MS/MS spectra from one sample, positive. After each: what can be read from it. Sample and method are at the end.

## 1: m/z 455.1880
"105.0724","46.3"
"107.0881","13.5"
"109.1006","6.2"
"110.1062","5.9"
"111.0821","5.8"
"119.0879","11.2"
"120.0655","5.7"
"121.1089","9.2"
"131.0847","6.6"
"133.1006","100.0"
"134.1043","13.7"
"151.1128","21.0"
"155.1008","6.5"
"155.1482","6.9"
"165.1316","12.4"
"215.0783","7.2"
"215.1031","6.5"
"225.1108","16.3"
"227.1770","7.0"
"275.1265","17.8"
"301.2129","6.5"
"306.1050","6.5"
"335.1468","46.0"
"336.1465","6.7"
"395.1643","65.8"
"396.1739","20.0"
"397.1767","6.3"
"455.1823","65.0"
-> Neutral losses: C6H12O6 to 275.1265. Low-mass fragments fit 133.1006 C10H13+, 131.0847 C10H11+, 120.0655 C4H10NO3+, 109.1006 C8H13+. No confident formula. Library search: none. RT 287 s.

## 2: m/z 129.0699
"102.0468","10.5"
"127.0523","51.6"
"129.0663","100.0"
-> The ion is C10H9+. This scan alone may not settle the call. RT 291 s.

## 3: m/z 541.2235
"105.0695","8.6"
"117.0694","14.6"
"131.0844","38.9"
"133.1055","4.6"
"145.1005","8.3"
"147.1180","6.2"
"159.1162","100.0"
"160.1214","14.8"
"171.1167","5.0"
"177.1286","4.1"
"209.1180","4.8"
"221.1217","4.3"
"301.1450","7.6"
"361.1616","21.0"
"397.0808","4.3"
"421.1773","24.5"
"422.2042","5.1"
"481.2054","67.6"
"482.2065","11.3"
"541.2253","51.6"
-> Best ion formula, uncertain: C24H38NaO12+. This scan alone may not settle the call. RT 300 s.
Assigned peaks: 105.0695: C8H9+; 117.0694: C9H9+; 145.1005: C11H13+; 159.1162: C12H15+; 171.1167: C13H15+; 209.1180: C12H17O3+; 361.1616: C18H26NaO6+; 541.2253: C24H38NaO12+ precursor

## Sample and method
Organism or sample type: Atta texana
MS platform: maXis
Method: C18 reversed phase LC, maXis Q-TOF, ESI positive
Setting: fungus garden layer A
Extract: dichloromethane-methanol (2:1)
Material: fungus garden
Title: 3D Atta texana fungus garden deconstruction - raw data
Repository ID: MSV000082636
